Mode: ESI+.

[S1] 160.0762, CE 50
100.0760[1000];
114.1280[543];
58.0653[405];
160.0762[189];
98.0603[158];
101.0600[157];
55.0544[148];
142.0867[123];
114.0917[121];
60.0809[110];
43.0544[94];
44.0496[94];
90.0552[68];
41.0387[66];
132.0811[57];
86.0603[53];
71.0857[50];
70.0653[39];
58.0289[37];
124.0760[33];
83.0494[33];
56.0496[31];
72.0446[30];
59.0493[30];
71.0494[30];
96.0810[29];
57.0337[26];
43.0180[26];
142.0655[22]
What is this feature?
The ion is C10H10NO+.

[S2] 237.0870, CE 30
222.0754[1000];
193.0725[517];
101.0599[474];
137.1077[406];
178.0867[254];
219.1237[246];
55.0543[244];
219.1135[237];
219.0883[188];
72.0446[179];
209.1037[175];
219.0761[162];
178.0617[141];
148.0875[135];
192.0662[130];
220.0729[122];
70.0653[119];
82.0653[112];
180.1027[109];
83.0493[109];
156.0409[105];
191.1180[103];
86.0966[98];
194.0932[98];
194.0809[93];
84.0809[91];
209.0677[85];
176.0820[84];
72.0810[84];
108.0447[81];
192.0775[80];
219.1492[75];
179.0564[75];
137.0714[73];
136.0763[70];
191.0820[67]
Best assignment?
Tentative composition C11H13N2O4+. This spectrum alone may not be enough to confirm it.

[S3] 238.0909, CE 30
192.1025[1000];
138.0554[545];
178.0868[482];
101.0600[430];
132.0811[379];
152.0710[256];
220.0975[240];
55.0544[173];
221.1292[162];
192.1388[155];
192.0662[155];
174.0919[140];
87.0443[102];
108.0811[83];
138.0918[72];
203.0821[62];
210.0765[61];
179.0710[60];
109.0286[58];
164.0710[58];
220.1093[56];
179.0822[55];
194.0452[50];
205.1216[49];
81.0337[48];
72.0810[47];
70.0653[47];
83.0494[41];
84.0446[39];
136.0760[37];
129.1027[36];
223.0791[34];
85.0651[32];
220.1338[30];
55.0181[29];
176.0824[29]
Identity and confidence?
Low-mass fragments fit 174.0919 C11H12NO+, 152.0710 C8H10NO2+, 138.0918 C8H12NO+, 138.0554 C7H8NO2+, 132.0811 C9H10N+, 109.0286 C6H5O2+, 108.0811 C7H10N+, 101.0600 C5H9O2+, 87.0443 C4H7O2+, 55.0544 C4H7+. Tentative formulas, best first: C12H16NO2S+ 0.41.

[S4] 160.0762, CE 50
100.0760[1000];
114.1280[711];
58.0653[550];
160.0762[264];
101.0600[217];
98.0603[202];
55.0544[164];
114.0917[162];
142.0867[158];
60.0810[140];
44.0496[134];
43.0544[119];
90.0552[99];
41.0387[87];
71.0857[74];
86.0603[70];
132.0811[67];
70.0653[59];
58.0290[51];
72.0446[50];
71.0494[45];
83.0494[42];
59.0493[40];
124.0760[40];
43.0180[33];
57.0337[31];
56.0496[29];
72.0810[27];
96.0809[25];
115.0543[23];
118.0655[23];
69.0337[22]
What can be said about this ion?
The ion is C10H10NO+.

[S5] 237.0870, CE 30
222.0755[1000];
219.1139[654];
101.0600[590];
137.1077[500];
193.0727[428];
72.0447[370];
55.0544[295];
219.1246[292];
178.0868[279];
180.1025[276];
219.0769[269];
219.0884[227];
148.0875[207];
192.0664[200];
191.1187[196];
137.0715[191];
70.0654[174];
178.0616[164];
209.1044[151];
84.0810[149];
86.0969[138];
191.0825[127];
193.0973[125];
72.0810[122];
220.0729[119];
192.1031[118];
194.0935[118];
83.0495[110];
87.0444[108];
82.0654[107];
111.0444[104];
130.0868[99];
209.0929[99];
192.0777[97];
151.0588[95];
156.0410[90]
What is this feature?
Tentative composition C11H13N2O4+. This spectrum alone may not be enough to confirm it.

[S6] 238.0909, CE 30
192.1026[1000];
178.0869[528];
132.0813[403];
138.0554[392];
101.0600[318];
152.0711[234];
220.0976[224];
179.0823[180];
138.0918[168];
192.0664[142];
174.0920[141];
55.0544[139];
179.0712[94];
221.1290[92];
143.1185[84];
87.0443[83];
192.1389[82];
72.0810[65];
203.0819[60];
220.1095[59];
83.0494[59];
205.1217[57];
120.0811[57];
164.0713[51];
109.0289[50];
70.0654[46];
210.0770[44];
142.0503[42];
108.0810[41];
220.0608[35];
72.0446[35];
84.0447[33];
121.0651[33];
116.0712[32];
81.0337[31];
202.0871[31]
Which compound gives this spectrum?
Low-mass fragments fit 174.0920 C11H12NO+, 152.0711 C8H10NO2+, 138.0918 C8H12NO+, 138.0554 C7H8NO2+, 132.0813 C9H10N+, 120.0811 C8H10N+, 109.0289 C6H5O2+, 101.0600 C5H9O2+, 87.0443 C4H7O2+, 83.0494 C5H7O+, 72.0810 C4H10N+, 55.0544 C4H7+. Tentative formulas, best first: C12H16NO2S+ 0.39.

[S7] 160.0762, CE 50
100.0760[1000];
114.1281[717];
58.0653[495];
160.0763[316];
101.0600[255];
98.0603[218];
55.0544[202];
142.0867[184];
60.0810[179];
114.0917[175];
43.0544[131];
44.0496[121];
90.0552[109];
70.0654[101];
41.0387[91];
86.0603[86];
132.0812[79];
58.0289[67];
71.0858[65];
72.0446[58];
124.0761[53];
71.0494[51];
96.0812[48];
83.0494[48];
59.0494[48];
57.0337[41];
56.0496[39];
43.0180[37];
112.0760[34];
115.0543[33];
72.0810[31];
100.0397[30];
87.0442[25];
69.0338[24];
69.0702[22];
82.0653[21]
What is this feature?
Likely formula C10H9NO ([M+H]+, ion C10H10NO+).

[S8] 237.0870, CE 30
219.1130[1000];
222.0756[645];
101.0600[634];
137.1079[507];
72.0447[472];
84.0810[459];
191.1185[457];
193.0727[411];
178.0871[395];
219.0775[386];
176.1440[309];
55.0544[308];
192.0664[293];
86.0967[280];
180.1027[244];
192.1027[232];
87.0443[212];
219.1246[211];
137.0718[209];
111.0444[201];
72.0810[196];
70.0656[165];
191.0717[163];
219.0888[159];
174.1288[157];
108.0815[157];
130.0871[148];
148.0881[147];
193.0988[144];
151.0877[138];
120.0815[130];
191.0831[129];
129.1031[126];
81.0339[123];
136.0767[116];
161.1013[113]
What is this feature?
Neutral losses: H2O to 219.0775, CH3NO to 192.0664, C3H2O3 to 151.0877. Low-mass fragments fit 151.0877 C8H11N2O+, 137.1079 C8H13N2+, 137.0718 C7H9N2O+, 136.0767 C8H10NO+, 130.0871 C6H12NO2+, 129.1031 C6H13N2O+, 120.0815 C8H10N+, 111.0444 C6H7O2+, 108.0815 C7H10N+, 101.0600 C5H9O2+, 87.0443 C4H7O2+, 84.0810 C5H10N+, 81.0339 C5H5O+, 72.0810 C4H10N+, 72.0447 C3H6NO+, 70.0656 C4H8N+, 55.0544 C4H7+. Possible markers: 84.0810 (lysine or pipecolate immonium), 70.0656 (proline immonium).

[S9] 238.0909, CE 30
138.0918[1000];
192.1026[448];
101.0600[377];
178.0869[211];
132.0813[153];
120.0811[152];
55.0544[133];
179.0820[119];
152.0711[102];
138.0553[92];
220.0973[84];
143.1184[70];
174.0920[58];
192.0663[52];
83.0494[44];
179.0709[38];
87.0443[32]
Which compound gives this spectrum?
Low-mass fragments fit 174.0920 C11H12NO+, 152.0711 C8H10NO2+, 138.0918 C8H12NO+, 138.0553 C7H8NO2+, 132.0813 C9H10N+, 120.0811 C8H10N+, 101.0600 C5H9O2+, 55.0544 C4H7+. Possible markers: 120.0811 (phenylalanine immonium). Tentative formulas, best first: C12H16NO2S+ 0.47.

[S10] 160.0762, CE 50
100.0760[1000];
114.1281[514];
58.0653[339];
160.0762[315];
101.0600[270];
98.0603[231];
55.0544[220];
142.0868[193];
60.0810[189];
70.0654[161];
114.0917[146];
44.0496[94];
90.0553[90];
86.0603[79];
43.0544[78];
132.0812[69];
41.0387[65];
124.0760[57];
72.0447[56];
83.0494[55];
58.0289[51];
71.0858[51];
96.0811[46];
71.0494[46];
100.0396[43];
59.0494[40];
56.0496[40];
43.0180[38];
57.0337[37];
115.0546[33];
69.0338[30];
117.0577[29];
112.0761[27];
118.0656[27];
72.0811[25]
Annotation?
The ion is C10H10NO+.

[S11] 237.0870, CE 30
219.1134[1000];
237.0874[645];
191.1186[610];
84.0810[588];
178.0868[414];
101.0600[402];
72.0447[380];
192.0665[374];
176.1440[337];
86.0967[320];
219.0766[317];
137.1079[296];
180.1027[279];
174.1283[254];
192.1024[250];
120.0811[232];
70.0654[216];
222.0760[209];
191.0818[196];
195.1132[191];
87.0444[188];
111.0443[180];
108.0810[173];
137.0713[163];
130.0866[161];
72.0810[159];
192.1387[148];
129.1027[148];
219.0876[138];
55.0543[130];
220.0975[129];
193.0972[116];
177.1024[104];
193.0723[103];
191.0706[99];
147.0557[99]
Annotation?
Tentative composition C11H13N2O4+. This spectrum alone may not be enough to confirm it.

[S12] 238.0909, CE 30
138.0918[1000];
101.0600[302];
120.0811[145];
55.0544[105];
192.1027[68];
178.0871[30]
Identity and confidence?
Tentative formulas, best first: C12H16NO2S+ 0.54. The first would be C12H15NO2S as [M+H]+. Assuming C12H16NO2S+: main product ions: 192.1027 C11H14NO2+, 138.0918 C8H12NO+, 120.0811 C8H10N+, 101.0600 C5H9O2+, 55.0544 C4H7+.

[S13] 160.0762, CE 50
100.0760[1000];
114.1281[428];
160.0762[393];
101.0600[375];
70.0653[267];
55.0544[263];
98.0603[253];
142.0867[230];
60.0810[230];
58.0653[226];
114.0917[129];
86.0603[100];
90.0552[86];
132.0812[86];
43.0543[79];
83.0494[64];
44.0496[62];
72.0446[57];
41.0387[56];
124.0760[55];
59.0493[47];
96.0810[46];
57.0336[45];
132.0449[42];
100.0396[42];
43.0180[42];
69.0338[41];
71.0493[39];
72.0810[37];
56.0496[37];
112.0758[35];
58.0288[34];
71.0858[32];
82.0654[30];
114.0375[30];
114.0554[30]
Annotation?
Tentative composition C10H10NO+.

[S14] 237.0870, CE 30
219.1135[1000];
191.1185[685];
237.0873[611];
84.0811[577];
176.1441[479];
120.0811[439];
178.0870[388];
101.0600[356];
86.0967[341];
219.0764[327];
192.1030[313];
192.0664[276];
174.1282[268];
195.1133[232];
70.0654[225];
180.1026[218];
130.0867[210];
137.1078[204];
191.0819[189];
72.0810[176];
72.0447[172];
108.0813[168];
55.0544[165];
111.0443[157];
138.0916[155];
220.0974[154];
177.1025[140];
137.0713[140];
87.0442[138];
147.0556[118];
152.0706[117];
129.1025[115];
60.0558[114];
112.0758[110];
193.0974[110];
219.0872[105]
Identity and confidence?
Neutral losses: H2O to 219.0764, CO2 to 193.0974, CH3NO to 192.0664, CH2O2 to 191.0819. Low-mass fragments fit 137.1078 C8H13N2+, 137.0713 C7H9N2O+, 130.0867 C6H12NO2+, 120.0811 C8H10N+, 111.0443 C6H7O2+, 108.0813 C7H10N+, 101.0600 C5H9O2+, 87.0442 C4H7O2+, 84.0811 C5H10N+, 72.0810 C4H10N+, 72.0447 C3H6NO+, 70.0654 C4H8N+, 55.0544 C4H7+. Possible markers: 120.0811 (phenylalanine immonium), 84.0811 (lysine or pipecolate immonium), 70.0654 (proline immonium).

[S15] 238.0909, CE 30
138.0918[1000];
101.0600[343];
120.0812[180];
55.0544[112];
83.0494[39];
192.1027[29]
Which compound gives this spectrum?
Tentative formulas, best first: C12H16NO2S+ 0.54. The first would be C12H15NO2S as [M+H]+. Assuming C12H16NO2S+: assigned ions: 138.0918 C8H12NO+, 120.0812 C8H10N+, 101.0600 C5H9O2+, 55.0544 C4H7+.

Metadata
Acquired on: Thermo Orbitrap Exploris 480
Extract: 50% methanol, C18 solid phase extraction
Clinical group: ME/CFS patient
Material: feces
Sample: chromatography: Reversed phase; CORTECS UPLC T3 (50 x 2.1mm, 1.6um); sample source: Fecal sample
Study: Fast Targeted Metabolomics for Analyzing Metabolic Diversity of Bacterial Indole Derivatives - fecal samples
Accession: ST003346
